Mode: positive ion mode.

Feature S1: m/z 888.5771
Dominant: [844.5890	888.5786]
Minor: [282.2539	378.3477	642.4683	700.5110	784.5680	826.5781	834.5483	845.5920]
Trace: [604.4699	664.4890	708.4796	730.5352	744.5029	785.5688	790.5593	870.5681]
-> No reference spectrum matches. Formula: undetermined. Neutral losses: CO2 to 844.5890, 3 H2O to 834.5483. Eluted at 5.4 min.

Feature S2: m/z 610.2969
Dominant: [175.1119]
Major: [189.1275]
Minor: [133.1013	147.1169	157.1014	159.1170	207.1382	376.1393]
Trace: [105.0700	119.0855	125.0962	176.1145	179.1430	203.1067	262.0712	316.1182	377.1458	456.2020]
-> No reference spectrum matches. Tentative formulas, best first: C29H44N3O11+ 0.12. Fragments with one fitting formula: 159.1170 C12H15+, 157.1014 C12H13+, 147.1169 C11H15+, 133.1013 C10H13+, 125.0962 C8H13O+. Eluted at 5.5 min.

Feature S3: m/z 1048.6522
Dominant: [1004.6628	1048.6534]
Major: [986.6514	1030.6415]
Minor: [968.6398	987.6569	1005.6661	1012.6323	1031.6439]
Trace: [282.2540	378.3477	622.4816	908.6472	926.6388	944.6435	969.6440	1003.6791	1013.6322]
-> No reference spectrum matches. Formula: undetermined. Neutral losses: H2O to 1030.6415, 2 H2O to 1012.6323, CO2 to 1004.6628. Eluted at 5.4 min.

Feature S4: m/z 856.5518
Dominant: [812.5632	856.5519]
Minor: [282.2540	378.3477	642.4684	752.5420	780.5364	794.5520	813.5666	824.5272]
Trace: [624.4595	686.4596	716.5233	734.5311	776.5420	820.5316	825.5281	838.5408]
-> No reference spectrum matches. Formula: undetermined. Neutral losses: CH4O to 824.5272, CO2 to 812.5632. Eluted at 5.5 min.

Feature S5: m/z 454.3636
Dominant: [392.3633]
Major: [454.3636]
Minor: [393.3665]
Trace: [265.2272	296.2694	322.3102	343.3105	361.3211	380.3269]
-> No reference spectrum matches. Tentative formulas, best first: C25H48N3O4+ 0.41. Eluted at 5.4 min.

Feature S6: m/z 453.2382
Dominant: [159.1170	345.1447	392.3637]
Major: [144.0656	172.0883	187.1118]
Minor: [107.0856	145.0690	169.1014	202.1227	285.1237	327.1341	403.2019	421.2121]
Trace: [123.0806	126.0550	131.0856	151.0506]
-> Composition C26H33N2O5+; not identified further. Eluted at 5.5 min.

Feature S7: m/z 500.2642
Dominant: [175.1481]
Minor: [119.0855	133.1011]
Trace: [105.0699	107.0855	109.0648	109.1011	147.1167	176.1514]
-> Best ion formula, uncertain: C28H38NO7+. Another ion of the same compound would help confirm this. Eluted at 5.4 min.

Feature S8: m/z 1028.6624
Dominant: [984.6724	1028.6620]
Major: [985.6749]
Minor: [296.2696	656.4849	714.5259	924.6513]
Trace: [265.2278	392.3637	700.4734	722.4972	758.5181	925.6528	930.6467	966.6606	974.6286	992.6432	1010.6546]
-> Best ion formula, uncertain: C53H94N3O16+. Eluted at 5.5 min.

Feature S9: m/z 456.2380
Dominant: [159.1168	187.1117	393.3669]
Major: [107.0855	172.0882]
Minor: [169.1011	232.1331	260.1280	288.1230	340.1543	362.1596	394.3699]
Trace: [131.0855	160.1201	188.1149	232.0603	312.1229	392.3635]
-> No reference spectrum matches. Formula: undetermined. Fragments with one fitting formula: 169.1011 C13H13+, 159.1168 C12H15+, 131.0855 C10H11+, 107.0855 C8H11+. Eluted at 5.4 min.

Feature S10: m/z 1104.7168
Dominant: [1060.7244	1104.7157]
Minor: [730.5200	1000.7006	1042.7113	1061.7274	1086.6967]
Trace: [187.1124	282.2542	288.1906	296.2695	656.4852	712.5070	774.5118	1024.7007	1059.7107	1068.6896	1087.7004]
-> Assigned ions: 1060.7244 C55H102N3O16+, 1042.7113 C55H100N3O15+, 1000.7006 C53H98N3O14+. Likely formula C56H101N3O18 ([M+H]+, ion C56H102N3O18+). Eluted at 5.4 min.
Possible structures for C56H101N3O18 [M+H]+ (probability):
- Polaramycin B, CNC(=N)NCCCCCCCCC(C)C1OC(=O)C(C)=CCCC(C)C(O)CC(O)C(C)C(O)CCC(C)C(O)CC2(O)OC(CC(OC(=O)CC(=O)O)CC(O)CC(O)CC(O)C(C)C(O)C=CC1C)CC(O)C2O (0.20)
- not listed (0.80)

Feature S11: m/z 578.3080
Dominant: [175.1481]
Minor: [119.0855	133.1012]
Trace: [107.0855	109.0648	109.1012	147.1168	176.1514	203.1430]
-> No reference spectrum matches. Tentative formulas, best first: C29H44N3O9+ 0.10. Fragments with one fitting formula: 133.1012 C10H13+, 119.0855 C9H11+. Eluted at 5.4 min.

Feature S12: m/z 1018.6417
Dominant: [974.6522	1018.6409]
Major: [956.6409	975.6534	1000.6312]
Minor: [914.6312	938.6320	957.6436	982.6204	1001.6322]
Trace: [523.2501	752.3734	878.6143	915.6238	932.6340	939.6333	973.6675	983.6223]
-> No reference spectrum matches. Formula: undetermined. Neutral losses: H2O to 1000.6312, 2 H2O to 982.6204, CO2 to 974.6522. Eluted at 5.6 min.

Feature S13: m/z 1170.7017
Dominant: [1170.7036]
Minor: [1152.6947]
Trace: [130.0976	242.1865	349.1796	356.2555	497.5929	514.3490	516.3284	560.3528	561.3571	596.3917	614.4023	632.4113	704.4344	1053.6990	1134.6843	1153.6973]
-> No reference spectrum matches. Formula: undetermined. Neutral losses: H2O to 1152.6947, 2 H2O to 1134.6843. Eluted at 5.5 min.

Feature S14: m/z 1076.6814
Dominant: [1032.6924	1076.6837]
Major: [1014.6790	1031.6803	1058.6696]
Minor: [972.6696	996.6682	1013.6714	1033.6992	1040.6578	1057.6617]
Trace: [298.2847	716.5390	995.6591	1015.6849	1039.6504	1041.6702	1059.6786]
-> Best ion formula, uncertain: C54H98N3O18+. Eluted at 5.5 min.

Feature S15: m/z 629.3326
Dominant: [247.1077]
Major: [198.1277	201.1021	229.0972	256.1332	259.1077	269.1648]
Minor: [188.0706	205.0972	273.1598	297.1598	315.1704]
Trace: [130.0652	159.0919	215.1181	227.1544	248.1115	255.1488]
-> Likely formula C18H22N2O3 ([2M+H]+, ion C36H45N4O6+). Another ion of the same compound would help confirm this. Eluted at 5.4 min.

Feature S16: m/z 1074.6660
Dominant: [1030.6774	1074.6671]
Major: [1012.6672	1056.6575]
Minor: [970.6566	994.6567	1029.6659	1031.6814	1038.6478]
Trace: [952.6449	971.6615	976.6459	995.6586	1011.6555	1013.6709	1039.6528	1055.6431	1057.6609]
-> Fragment formulas: 1056.6575 C54H94N3O17+, 1030.6774 C53H96N3O16+, 1012.6672 C53H94N3O15+, 994.6567 C53H92N3O14+. Best ion formula, uncertain: C54H96N3O18+. Eluted at 5.5 min.

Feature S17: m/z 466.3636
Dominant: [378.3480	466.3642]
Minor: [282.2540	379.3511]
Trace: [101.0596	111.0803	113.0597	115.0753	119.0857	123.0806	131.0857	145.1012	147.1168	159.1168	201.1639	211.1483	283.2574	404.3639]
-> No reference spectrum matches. Tentative formulas, best first: C26H48N3O4+ 0.45. Fragments with one fitting formula: 147.1168 C11H15+, 131.0857 C10H11+. Eluted at 5.5 min.

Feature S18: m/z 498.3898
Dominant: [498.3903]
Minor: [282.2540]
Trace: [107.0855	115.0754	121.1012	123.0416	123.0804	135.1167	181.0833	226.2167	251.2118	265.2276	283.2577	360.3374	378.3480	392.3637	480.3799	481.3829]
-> Best ion formula, uncertain: C27H52N3O5+. Eluted at 5.6 min.

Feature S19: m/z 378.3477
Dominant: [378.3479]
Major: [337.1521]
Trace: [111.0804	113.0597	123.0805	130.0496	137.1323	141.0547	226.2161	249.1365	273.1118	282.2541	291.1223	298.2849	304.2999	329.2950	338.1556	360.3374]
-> Best ion formula, uncertain: C23H44N3O+. This scan alone may not settle the call. Eluted at 5.4 min.

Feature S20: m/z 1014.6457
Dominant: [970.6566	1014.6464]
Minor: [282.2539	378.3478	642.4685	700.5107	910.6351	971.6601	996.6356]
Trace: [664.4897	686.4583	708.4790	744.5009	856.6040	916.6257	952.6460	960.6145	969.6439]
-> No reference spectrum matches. Formula: undetermined. Neutral losses: H2O to 996.6356, CO2 to 970.6566, 3 H2O to 960.6145. Eluted at 5.3 min.

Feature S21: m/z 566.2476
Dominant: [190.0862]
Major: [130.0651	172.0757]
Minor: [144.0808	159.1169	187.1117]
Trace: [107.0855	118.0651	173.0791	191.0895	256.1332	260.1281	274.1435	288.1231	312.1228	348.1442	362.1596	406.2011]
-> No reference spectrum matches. Formula: undetermined. Fragments with one fitting formula: 159.1169 C12H15+, 144.0808 C10H10N+, 130.0651 C9H8N+, 118.0651 C8H8N+, 107.0855 C8H11+. Eluted at 5.4 min.

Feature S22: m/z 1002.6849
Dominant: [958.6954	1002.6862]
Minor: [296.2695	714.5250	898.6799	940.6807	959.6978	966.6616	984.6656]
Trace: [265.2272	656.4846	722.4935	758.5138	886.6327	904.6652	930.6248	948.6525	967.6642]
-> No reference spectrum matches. Formula: undetermined. Neutral losses: 2 H2O to 966.6616, CO2 to 958.6954. Eluted at 5.5 min.

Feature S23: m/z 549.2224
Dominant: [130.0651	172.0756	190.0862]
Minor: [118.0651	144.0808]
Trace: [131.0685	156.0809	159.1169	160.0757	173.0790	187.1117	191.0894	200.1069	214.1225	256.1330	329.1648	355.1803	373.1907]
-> Best ion formula, uncertain: C28H34N2NaO8+. Another ion of the same compound would help confirm this. Eluted at 5.4 min.

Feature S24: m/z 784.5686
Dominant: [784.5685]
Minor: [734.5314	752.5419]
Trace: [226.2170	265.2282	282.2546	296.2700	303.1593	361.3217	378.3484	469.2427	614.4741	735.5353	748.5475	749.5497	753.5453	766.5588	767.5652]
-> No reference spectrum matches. Formula: undetermined. Neutral losses: H2O to 766.5588, CH4O to 752.5419, 2 H2O to 748.5475. Eluted at 5.4 min.

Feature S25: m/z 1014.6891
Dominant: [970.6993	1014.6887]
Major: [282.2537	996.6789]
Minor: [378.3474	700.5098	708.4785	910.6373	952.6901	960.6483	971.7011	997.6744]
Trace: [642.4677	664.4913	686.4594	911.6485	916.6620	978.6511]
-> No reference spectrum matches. Formula: undetermined. Neutral losses: H2O to 996.6789, CO2 to 970.6993. Eluted at 5.5 min.

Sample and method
Source: Streptomyces sp.
Acquired on: Q Exactive
Study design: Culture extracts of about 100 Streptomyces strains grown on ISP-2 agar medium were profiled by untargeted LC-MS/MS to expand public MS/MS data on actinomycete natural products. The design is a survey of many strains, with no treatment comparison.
Sample metadata: method: C18 reversed phase, positive mode DDA, Q Exactive; extract: methanol; medium: ISP-2 agar; time: 14 days; material: culture extract
Dataset: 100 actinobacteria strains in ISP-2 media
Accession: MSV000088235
